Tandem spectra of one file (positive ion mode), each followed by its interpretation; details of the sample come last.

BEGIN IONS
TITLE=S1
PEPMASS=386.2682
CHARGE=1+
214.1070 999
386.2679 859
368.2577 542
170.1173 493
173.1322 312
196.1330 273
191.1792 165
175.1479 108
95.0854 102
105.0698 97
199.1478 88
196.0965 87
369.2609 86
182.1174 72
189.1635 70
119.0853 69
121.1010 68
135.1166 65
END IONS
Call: Likely formula C24H35NO3 ([M+H]+, ion C24H36NO3+). (p = 0.91). Elutes at 540 s.
Peak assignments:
- 95.0854 C7H11+
- 105.0698 C8H9+
- 119.0853 C9H11+
- 121.1010 C9H13+
- 135.1166 C10H15+
- 170.1173 C9H16NO2+
- 173.1322 C13H17+
- 175.1479 C13H19+
- 182.1174 C10H16NO2+
- 189.1635 C14H21+
- 191.1792 C14H23+
- 196.0965 C10H14NO3+
- 196.1330 C11H18NO2+
- 199.1478 C15H19+
- 368.2577 C24H34NO2+ loss of H2O
- 386.2679 C24H36NO3+ (precursor)

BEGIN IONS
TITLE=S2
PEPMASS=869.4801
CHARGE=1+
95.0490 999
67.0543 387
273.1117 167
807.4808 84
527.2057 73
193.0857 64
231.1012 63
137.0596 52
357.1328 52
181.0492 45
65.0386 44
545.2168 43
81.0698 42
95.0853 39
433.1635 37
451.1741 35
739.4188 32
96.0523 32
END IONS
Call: Fragments with one fitting formula: 137.0596 C8H9O2+, 95.0490 C6H7O+, 67.0543 C5H7+. No formula scored well. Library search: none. Elutes at 542 s.

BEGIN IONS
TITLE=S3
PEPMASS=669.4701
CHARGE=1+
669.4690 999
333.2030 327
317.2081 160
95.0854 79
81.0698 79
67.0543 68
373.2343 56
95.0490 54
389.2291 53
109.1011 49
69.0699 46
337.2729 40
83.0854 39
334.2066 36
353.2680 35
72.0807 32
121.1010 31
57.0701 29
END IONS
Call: Best ion formula, uncertain: C39H66NaO7+. Elutes at 542 s.
Peak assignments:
- 57.0701 C4H9+
- 67.0543 C5H7+
- 69.0699 C5H9+
- 81.0698 C6H9+
- 83.0854 C6H11+
- 95.0490 C6H7O+
- 95.0854 C7H11+
- 109.1011 C8H13+
- 121.1010 C9H13+
- 317.2081 C18H30NaO3+
- 333.2030 C18H30NaO4+
- 337.2729 C21H37O3+
- 353.2680 C21H37O4+
- 373.2343 C21H34NaO4+
- 389.2291 C21H34NaO5+
- 669.4690 C39H66NaO7+ (precursor)

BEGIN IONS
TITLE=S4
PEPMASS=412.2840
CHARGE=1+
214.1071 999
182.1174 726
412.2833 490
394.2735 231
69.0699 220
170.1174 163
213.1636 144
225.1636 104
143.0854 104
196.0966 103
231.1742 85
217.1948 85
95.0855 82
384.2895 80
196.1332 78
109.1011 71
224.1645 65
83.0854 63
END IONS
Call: Composition C26H38NO3+; not identified further. Class: Prenol lipids. (p = 0.99). Elutes at 543 s.
Peak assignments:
- 69.0699 C5H9+
- 83.0854 C6H11+
- 95.0855 C7H11+
- 109.1011 C8H13+
- 143.0854 C11H11+
- 170.1174 C9H16NO2+
- 182.1174 C10H16NO2+
- 196.0966 C10H14NO3+
- 196.1332 C11H18NO2+
- 213.1636 C16H21+
- 217.1948 C16H25+
- 224.1645 C13H22NO2+
- 225.1636 C17H21+
- 231.1742 C16H23O+
- 384.2895 C25H38NO2+ loss of CO
- 394.2735 C26H36NO2+ loss of H2O
- 412.2833 C26H38NO3+ (precursor)

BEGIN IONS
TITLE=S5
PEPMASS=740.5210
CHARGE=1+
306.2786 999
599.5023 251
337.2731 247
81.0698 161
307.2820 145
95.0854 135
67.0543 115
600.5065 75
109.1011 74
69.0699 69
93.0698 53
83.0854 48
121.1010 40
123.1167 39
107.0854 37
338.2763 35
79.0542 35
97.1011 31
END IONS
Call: Likely formula C41H74NO8P ([M+H]+, ion C41H75NO8P+). Class: Glycerophospholipids. (p = 0.99). Elutes at 544 s.
Possible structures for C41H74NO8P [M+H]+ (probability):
- LNAPE 18:2/N-18:2, CCCCCC=CCC=CCCCCCCCC(=O)NCCOP(=O)(O)OCC(O)COC(=O)CCCCCCCC=CCC=CCCCCC, p=30%
- other, p=70%
Peak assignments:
- 67.0543 C5H7+
- 69.0699 C5H9+
- 81.0698 C6H9+
- 83.0854 C6H11+
- 93.0698 C7H9+
- 95.0854 C7H11+
- 109.1011 C8H13+
- 121.1010 C9H13+
- 306.2786 C20H36NO+
- 337.2731 C21H37O3+
- 599.5023 C39H67O4+

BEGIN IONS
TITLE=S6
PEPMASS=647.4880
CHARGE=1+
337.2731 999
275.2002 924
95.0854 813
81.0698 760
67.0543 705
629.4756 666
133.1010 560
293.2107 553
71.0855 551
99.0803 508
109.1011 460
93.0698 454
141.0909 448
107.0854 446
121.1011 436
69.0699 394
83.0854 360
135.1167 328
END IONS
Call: Fragments with one fitting formula: 141.0909 C8H13O2+, 135.1167 C10H15+, 133.1010 C10H13+, 121.1011 C9H13+, 109.1011 C8H13+, 107.0854 C8H11+, 99.0803 C6H11O+, 95.0854 C7H11+, 93.0698 C7H9+, 83.0854 C6H11+, 81.0698 C6H9+, 71.0855 C5H11+, 69.0699 C5H9+, 67.0543 C5H7+. Ranked ion formulas (unconfirmed): C40H63N4O3+, score 0.12. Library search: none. Elutes at 544 s.

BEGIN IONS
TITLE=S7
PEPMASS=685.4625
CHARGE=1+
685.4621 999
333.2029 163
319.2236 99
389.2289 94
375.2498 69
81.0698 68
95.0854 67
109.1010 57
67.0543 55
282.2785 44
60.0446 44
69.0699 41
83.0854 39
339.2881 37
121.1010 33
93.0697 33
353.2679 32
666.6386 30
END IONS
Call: Likely formula C39H66O8 ([M+Na]+, ion C39H66NaO8+). Another ion of the same compound would help confirm this. (p = 0.73). Elutes at 546 s.
Peak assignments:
- 67.0543 C5H7+
- 69.0699 C5H9+
- 81.0698 C6H9+
- 83.0854 C6H11+
- 93.0697 C7H9+
- 95.0854 C7H11+
- 109.1010 C8H13+
- 121.1010 C9H13+
- 319.2236 C18H32NaO3+
- 333.2029 C18H30NaO4+
- 339.2881 C21H39O3+
- 353.2679 C21H37O4+
- 375.2498 C21H36NaO4+
- 389.2289 C21H34NaO5+
- 685.4621 C39H66NaO8+ (precursor)

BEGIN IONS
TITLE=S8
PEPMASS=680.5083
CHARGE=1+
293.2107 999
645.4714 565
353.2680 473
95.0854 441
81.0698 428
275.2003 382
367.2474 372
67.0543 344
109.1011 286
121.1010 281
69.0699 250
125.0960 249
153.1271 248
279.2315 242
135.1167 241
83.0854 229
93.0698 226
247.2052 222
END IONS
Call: Likely formula C39H66O8 ([M+NH4]+, ion C39H70NO8+). (p = 0.78). Elutes at 546 s.
Peak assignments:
- 67.0543 C5H7+
- 69.0699 C5H9+
- 81.0698 C6H9+
- 83.0854 C6H11+
- 93.0698 C7H9+
- 95.0854 C7H11+
- 109.1011 C8H13+
- 121.1010 C9H13+
- 125.0960 C8H13O+
- 135.1167 C10H15+
- 153.1271 C10H17O+
- 247.2052 C17H27O+
- 275.2003 C18H27O2+
- 279.2315 C18H31O2+
- 293.2107 C18H29O3+
- 353.2680 C21H37O4+
- 367.2474 C21H35O5+
- 645.4714 C39H65O7+ loss of H2O + NH3

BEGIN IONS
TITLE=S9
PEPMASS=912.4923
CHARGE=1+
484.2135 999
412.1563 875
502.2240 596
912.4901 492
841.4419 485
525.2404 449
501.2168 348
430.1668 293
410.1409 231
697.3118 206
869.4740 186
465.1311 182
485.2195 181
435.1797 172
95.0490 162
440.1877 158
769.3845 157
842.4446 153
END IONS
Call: Fragments with one fitting formula: 95.0490 C6H7O+. No formula scored well. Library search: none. Elutes at 553 s.

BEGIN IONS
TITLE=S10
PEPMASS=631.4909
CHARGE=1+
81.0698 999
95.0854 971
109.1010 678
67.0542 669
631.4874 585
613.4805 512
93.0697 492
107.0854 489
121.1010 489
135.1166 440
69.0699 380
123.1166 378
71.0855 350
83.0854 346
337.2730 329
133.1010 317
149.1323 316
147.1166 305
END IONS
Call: Losses from the precursor: H2O to 613.4805. Ranked ion formulas (unconfirmed): C39H67O6+, score 0.89. Top candidate: [M+H]+ of C39H66O6. Under C39H67O6+: peaks explained: 613.4805 C39H65O5+, 337.2730 C21H37O3+, 149.1323 C11H17+, 147.1166 C11H15+, 135.1166 C10H15+, 133.1010 C10H13+, 123.1166 C9H15+, 121.1010 C9H13+, 109.1010 C8H13+, 107.0854 C8H11+, 95.0854 C7H11+, 93.0697 C7H9+, 83.0854 C6H11+, 81.0698 C6H9+, 71.0855 C5H11+, 69.0699 C5H9+, 67.0542 C5H7+. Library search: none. Elutes at 553 s.

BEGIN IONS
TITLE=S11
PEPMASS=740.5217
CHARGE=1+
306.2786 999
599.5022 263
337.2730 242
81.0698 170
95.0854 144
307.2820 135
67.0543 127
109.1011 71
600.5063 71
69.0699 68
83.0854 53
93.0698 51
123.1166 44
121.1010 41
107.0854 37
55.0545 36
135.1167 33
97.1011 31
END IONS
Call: Likely formula C41H74NO8P ([M+H]+, ion C41H75NO8P+). Class: Glycerophospholipids. (p = 0.99). Elutes at 554 s.
Possible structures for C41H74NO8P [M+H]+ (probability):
- LNAPE 18:2/N-18:2, CCCCCC=CCC=CCCCCCCCC(=O)NCCOP(=O)(O)OCC(O)COC(=O)CCCCCCCC=CCC=CCCCCC, p=30%
- other, p=70%
Peak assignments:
- 67.0543 C5H7+
- 69.0699 C5H9+
- 81.0698 C6H9+
- 83.0854 C6H11+
- 93.0698 C7H9+
- 95.0854 C7H11+
- 109.1011 C8H13+
- 121.1010 C9H13+
- 123.1166 C9H15+
- 306.2786 C20H36NO+
- 337.2730 C21H37O3+
- 599.5022 C39H67O4+

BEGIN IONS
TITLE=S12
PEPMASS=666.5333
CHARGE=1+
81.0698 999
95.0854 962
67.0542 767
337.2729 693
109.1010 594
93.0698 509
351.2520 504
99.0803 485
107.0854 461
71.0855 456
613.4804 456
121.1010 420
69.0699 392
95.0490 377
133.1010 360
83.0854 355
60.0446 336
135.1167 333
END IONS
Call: Fragments with one fitting formula: 135.1167 C10H15+, 133.1010 C10H13+, 121.1010 C9H13+, 109.1010 C8H13+, 107.0854 C8H11+, 99.0803 C6H11O+, 95.0854 C7H11+, 95.0490 C6H7O+, 93.0698 C7H9+, 83.0854 C6H11+, 81.0698 C6H9+, 71.0855 C5H11+, 69.0699 C5H9+, 67.0542 C5H7+, 60.0446 C2H6NO+. Ranked ion formulas (unconfirmed): C36H76NO7S+, score 0.08. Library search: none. Elutes at 555 s.

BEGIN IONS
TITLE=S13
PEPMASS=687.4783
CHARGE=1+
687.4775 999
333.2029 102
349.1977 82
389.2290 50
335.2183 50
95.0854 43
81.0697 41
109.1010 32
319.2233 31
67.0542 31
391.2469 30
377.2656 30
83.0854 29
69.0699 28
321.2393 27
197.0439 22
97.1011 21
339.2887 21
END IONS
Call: Fragments with one fitting formula: 109.1010 C8H13+, 97.1011 C7H13+, 95.0854 C7H11+, 83.0854 C6H11+, 81.0697 C6H9+, 69.0699 C5H9+, 67.0542 C5H7+. Ranked ion formulas (unconfirmed): C39H68NaO8+, score 0.14. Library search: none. Elutes at 557 s.

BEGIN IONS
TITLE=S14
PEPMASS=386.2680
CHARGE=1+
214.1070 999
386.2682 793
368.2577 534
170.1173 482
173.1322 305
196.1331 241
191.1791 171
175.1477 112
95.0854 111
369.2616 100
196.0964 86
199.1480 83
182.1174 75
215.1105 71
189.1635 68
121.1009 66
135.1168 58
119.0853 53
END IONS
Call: Likely formula C24H35NO3 ([M+H]+, ion C24H36NO3+). (p = 0.92). Elutes at 563 s.
Peak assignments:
- 95.0854 C7H11+
- 119.0853 C9H11+
- 121.1009 C9H13+
- 135.1168 C10H15+
- 170.1173 C9H16NO2+
- 173.1322 C13H17+
- 175.1477 C13H19+
- 182.1174 C10H16NO2+
- 189.1635 C14H21+
- 191.1791 C14H23+
- 196.0964 C10H14NO3+
- 196.1331 C11H18NO2+
- 199.1480 C15H19+
- 368.2577 C24H34NO2+ loss of H2O
- 386.2682 C24H36NO3+ (precursor)

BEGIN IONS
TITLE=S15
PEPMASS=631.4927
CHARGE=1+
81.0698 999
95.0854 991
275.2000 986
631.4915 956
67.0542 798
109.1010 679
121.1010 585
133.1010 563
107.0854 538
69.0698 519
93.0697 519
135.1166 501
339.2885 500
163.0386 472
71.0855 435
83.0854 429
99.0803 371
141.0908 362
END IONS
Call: Best ion formula, uncertain: C39H67O6+. Elutes at 564 s.
Peak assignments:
- 67.0542 C5H7+
- 69.0698 C5H9+
- 71.0855 C5H11+
- 81.0698 C6H9+
- 83.0854 C6H11+
- 93.0697 C7H9+
- 95.0854 C7H11+
- 99.0803 C6H11O+
- 107.0854 C8H11+
- 109.1010 C8H13+
- 121.1010 C9H13+
- 133.1010 C10H13+
- 135.1166 C10H15+
- 141.0908 C8H13O2+
- 163.0386 C9H7O3+
- 275.2000 C18H27O2+
- 339.2885 C21H39O3+
- 631.4915 C39H67O6+ (precursor)

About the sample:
Species named by the depositors: Alternaria
Acquired on: Q Exactive
Preparation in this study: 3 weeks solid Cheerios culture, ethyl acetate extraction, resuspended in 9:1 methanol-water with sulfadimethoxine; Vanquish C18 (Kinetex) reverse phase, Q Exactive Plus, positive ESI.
Material: fungal culture extract
Time: 3 weeks
Extract: ethyl acetate
Method: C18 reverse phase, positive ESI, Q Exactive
Dataset: Chemical and Genetic Fungal Diversity
MassIVE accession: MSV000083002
